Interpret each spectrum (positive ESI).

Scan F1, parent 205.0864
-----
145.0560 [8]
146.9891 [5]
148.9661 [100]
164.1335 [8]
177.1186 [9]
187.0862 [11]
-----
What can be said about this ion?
Ion formula probably C12H13O3+. This scan alone may not settle the call. Some main peaks are unassigned, so the spectrum may be mixed. Elutes at 32.1 min.

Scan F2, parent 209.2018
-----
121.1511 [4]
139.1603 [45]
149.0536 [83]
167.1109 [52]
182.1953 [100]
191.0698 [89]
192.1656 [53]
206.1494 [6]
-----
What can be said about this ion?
Ion formula probably C13H25N2+. This scan alone may not settle the call. Elutes at 32.4 min.

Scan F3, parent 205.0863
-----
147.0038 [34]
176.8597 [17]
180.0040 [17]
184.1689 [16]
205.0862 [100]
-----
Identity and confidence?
Ion formula probably C12H13O3+. Elutes at 32.2 min.

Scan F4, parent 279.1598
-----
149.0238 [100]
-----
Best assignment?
C16H23O4+; most likely C16H22O4 as [M+H]+. No structure assigned. Elutes at 32.1 min.
Structure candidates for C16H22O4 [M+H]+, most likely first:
- Dibutyl phthalate, CCCCOC(=O)c1ccccc1C(=O)OCCCC: 0.34
- Diisobutyl phthalate, CC(C)COC(=O)c1ccccc1C(=O)OCC(C)C: 0.06
- Octyl hydrogen phthalate, CCCCCCCCOC(=O)c1ccccc1C(=O)O: 0.06
- other: 0.54
Annotated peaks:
- 149.0238 = C8H5O3+

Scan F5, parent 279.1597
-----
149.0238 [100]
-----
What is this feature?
C16H23O4+; most likely C16H22O4 as [M+H]+. No structure assigned. Elutes at 32.3 min.
Structure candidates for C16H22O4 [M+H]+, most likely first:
- Dibutyl phthalate, CCCCOC(=O)c1ccccc1C(=O)OCCCC: 0.34
- Diisobutyl phthalate, CC(C)COC(=O)c1ccccc1C(=O)OCC(C)C: 0.06
- Octyl hydrogen phthalate, CCCCCCCCOC(=O)c1ccccc1C(=O)O: 0.06
- other: 0.54
Annotated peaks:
- 149.0238 = C8H5O3+

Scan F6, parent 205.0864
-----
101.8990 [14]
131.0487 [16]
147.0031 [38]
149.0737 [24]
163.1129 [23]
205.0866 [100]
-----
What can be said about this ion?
Ion formula probably C12H13O3+. This scan alone may not settle the call. Elutes at 32.1 min.

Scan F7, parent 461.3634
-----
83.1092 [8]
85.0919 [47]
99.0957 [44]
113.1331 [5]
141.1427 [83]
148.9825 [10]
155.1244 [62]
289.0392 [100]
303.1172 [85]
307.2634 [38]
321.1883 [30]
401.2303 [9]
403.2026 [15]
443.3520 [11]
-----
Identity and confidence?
Ion formula probably C29H49O4+. Another ion of the same compound would help confirm this. Some main peaks are unassigned, so the spectrum may be mixed. Elutes at 32.5 min.

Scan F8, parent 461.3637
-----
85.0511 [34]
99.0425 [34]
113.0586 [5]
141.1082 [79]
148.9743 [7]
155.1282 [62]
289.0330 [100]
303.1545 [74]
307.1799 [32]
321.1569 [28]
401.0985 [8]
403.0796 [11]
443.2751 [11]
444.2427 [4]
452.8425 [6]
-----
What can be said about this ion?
Ion formula probably C29H49O4+. Another ion of the same compound would help confirm this. Some main peaks are unassigned, so the spectrum may be mixed. Elutes at 32.1 min.

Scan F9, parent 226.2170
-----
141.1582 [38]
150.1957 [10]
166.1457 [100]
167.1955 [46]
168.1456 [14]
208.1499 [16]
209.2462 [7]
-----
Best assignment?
Ion formula probably C14H28NO+. This scan alone may not settle the call. Elutes at 32.4 min.

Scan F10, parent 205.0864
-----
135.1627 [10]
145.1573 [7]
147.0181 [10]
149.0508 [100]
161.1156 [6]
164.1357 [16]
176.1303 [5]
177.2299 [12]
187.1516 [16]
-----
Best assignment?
Ion formula probably C12H13O3+. This scan alone may not settle the call. Some main peaks are unassigned, so the spectrum may be mixed. Elutes at 32.5 min.

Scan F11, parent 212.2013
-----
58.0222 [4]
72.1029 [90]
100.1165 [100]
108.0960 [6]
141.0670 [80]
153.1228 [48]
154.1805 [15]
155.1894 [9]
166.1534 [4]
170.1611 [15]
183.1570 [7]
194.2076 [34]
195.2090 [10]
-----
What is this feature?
Ion formula probably C13H26NO+. Some main peaks are unassigned, so the spectrum may be mixed. Elutes at 32.4 min.

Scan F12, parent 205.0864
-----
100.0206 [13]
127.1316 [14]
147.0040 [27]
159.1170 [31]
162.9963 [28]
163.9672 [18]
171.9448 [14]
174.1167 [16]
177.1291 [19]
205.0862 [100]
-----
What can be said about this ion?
Composition C12H13O3+; not identified further. This scan alone may not settle the call. Elutes at 32.5 min.

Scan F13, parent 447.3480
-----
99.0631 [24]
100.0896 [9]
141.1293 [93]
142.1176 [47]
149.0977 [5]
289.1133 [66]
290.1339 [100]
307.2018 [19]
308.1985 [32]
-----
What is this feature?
Ion formula probably C28H47O4+. This scan alone may not settle the call. Some main peaks are unassigned, so the spectrum may be mixed. Elutes at 32.0 min.

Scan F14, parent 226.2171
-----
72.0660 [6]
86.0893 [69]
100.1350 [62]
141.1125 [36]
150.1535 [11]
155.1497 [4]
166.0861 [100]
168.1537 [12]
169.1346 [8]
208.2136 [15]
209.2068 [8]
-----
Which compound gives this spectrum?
Ion formula probably C14H28NO+. This scan alone may not settle the call. Some main peaks are unassigned, so the spectrum may be mixed. Elutes at 32.1 min.

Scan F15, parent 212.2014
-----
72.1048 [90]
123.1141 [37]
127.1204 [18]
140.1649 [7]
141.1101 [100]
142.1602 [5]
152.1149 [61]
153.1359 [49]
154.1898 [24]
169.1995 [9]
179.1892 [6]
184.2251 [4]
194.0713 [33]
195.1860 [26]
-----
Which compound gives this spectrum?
Ion formula probably C13H26NO+. This scan alone may not settle the call. Some main peaks are unassigned, so the spectrum may be mixed. Elutes at 32.2 min.

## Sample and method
Mass spectrometer: LTQ Velos ETD
Preparation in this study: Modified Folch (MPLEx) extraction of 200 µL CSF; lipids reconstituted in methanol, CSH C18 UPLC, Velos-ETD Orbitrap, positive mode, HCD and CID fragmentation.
Run type: pooled QC
Method: lipidomics LC-MS/MS positive mode
Dataset: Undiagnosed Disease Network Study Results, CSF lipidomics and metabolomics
